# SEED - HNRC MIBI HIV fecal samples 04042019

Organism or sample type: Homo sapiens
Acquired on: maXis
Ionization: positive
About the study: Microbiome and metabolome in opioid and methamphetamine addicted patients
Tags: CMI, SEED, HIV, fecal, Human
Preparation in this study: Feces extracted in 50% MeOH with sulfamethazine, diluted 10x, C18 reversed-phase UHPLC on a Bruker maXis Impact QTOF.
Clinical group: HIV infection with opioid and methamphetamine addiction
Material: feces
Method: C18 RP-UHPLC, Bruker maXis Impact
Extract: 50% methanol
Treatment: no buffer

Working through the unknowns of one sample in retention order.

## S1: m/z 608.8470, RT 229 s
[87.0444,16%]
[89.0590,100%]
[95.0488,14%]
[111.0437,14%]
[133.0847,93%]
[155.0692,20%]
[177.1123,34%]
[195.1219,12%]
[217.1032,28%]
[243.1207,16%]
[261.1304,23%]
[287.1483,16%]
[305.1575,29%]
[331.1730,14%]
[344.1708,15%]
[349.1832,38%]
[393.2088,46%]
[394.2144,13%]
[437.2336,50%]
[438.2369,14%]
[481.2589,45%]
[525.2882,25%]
Fragments with one fitting formula: 111.0437 C6H7O2+, 95.0488 C6H7O+, 89.0590 C4H9O2+. Often a marker: 89.0590 (polyethylene glycol unit); isomers are possible.

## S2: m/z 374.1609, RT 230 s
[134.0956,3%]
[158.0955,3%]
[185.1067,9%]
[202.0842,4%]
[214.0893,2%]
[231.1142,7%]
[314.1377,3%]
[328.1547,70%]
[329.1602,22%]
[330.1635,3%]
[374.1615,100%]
[M+H]+ of C21H19N5O2, probably Cc1cc(CC(=O)O)cc(C)c1Nc1ccnc(Nc2ccc(C#N)cc2)n1.
Assigned peaks: 158.0955: C11H12N+ | 185.1067: C12H13N2+ | 328.1547: C20H18N5+ (CH2O2 lost) | 374.1615: precursor
Candidates for C21H19N5O2 [M+H]+, with the chance of each: Cc1cc(CC(=O)O)cc(C)c1Nc1ccnc(Nc2ccc(C#N)cc2)n1 (0.76) | not listed (0.24)

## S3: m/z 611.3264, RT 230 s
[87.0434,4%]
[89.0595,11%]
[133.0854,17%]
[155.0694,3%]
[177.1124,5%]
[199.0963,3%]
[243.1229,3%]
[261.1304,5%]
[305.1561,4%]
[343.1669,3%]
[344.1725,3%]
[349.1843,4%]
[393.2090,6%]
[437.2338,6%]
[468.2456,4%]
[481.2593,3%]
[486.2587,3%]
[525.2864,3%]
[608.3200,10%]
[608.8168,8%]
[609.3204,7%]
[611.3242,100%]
Fragments with one fitting formula: 155.0694 C8H11O3+, 133.0854 C6H13O3+, 89.0595 C4H9O2+, 87.0434 C4H7O2+. Often a marker: 133.0854 (polyethylene glycol unit), 89.0595 (polyethylene glycol unit); isomers are possible.

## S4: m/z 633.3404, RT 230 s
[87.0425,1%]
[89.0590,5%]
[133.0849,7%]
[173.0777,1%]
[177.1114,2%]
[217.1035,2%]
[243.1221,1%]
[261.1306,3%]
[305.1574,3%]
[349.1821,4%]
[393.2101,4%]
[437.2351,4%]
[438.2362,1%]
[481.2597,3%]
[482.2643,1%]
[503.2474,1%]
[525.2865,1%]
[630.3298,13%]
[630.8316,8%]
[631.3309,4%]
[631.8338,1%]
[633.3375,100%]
Fragments with one fitting formula: 89.0590 C4H9O2+. Often a marker: 89.0590 (polyethylene glycol unit); isomers are possible.

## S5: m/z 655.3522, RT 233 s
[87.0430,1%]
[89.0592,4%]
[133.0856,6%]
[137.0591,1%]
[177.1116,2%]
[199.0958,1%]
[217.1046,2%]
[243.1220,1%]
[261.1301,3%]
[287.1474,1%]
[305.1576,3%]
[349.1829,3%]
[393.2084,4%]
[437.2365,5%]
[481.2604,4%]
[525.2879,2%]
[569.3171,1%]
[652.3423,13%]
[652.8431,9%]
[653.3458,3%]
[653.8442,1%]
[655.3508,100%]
Ion formula probably C30H55O15+. This scan alone may not settle the call.
Assigned peaks: 87.0430: C4H7O2+ | 89.0592: C4H9O2+ | 133.0856: C6H13O3+ | 137.0591: C8H9O2+ | 177.1116: C8H17O4+ | 199.0958: C10H15O4+ | 243.1220: C12H19O5+ | 287.1474: C14H23O6+ | 305.1576: C14H25O7+ | 349.1829: C16H29O8+ | 393.2084: C18H33O9+ | 437.2365: C20H37O10+ | 481.2604: C22H41O11+ | 525.2879: C24H45O12+

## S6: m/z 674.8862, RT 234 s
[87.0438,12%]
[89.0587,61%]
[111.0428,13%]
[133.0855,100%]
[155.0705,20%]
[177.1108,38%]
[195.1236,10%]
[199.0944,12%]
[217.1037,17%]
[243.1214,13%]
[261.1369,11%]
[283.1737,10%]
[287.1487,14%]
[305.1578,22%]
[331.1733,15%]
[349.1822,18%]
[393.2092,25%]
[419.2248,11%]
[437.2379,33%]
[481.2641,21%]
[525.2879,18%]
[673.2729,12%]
Fragments with one fitting formula: 133.0855 C6H13O3+, 89.0587 C4H9O2+, 87.0438 C4H7O2+. Often a marker: 133.0855 (polyethylene glycol unit), 89.0587 (polyethylene glycol unit); isomers are possible.

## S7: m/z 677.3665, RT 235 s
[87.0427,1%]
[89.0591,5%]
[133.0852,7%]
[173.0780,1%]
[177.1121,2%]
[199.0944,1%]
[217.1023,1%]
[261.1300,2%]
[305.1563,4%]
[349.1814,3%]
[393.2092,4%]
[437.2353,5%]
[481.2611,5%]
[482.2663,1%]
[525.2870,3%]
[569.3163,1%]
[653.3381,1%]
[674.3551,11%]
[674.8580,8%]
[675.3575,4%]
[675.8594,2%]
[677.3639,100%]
Fragments with one fitting formula: 133.0852 C6H13O3+, 89.0591 C4H9O2+. Often a marker: 133.0852 (polyethylene glycol unit), 89.0591 (polyethylene glycol unit); isomers are possible.

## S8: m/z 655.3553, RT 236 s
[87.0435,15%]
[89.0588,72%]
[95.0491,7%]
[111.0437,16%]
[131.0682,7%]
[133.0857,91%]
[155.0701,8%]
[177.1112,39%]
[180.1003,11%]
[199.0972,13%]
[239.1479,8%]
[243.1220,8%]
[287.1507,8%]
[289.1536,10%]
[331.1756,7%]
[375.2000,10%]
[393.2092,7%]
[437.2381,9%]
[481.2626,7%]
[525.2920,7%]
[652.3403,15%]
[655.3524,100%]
Ion formula probably C30H55O15+.
Assigned peaks: 87.0435: C4H7O2+ | 89.0588: C4H9O2+ | 95.0491: C6H7O+ | 111.0437: C6H7O2+ | 133.0857: C6H13O3+ | 155.0701: C8H11O3+ | 177.1112: C8H17O4+ | 239.1479: C10H23O6+ | 243.1220: C12H19O5+ | 375.2000: C18H31O8+ | 393.2092: C18H33O9+ | 437.2381: C20H37O10+ | 481.2626: C22H41O11+
